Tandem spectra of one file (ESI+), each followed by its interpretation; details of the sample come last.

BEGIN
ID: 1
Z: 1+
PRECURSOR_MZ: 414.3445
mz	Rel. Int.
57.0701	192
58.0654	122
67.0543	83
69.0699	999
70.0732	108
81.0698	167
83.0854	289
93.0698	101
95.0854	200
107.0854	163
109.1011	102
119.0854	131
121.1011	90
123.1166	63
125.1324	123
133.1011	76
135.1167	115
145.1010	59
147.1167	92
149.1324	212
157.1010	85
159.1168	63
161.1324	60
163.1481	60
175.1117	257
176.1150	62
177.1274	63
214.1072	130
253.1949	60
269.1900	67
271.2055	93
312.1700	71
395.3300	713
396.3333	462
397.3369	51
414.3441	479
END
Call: Best ion formula, uncertain: C28H45O2+. The selected precursor is its M+1 isotope peak. RT = 8.7 min

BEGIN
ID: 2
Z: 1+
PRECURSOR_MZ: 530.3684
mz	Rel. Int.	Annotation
57.0702	36
119.0856	44	C9H11+
133.0647	65	C9H9O+
133.1010	31
135.0805	74	C9H11O+
149.0595	28
151.0752	29
153.0546	110	C8H9O3+
161.0596	201	C10H9O2+
163.0752	423	C10H11O2+
179.0702	319	C10H11O3+
181.0494	766	C9H9O4+
181.0850	139	C10H13O3+
182.0525	43
189.0546	77	C11H9O3+
191.0702	75	C11H11O3+
207.0650	495	C11H11O4+
209.0807	405	C11H13O4+
225.0756	246	C11H13O5+
235.0600	287	C12H11O5+
235.1326	91	C14H19O3+
253.0705	999	C12H13O6+
254.0740	61
263.1276	355	C15H19O4+
264.1305	30
271.0811	55	C12H15O7+
276.2679	117	C19H34N+
281.1382	157	C15H21O5+
291.1226	39
309.1328	413
310.1371	28
327.1447	42
337.2010	75
383.2062	92
411.2733	66	C23H39O6+
439.2685	173
END
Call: C28H52NO8+; most likely C28H48O8 as [M+NH4]+. No structure assigned. RT = 8.7 min

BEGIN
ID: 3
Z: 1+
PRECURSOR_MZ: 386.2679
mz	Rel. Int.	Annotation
69.0699	29
81.0698	52	C6H9+
93.0699	40
95.0854	102	C7H11+
107.0855	42	C8H11+
109.1012	47	C8H13+
119.0855	67	C9H11+
121.1011	55
126.0550	35
135.1166	61	C10H15+
145.1010	54	C11H13+
147.1166	58	C11H15+
149.1322	34
159.1161	34
168.0656	52	C8H10NO3+
170.1174	476	C9H16NO2+
171.1203	34
173.1323	291	C13H17+
175.1480	129	C13H19+
182.1172	66	C10H16NO2+
187.1482	28
189.1637	66	C14H21+
191.1793	157	C14H23+
196.0967	95	C10H14NO3+
196.1332	276	C11H18NO2+
199.1480	91	C15H19+
210.1488	27
214.1072	999
215.1108	61
217.1585	47	C15H21O+
311.1875	58
358.2739	47	C23H36NO2+
367.2625	34
368.2579	554	C24H34NO2+
369.2610	90
386.2684	869	precursor
END
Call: C24H36NO3+; most likely C24H35NO3 as [M+H]+. No structure assigned. RT = 8.7 min

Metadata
Organism: Alternaria
Acquired on: Q Exactive
Sample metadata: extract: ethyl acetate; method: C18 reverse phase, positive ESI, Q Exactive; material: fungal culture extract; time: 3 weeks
Title: Chemical and Genetic Fungal Diversity
Keywords: LCMS, ALTERNARIA
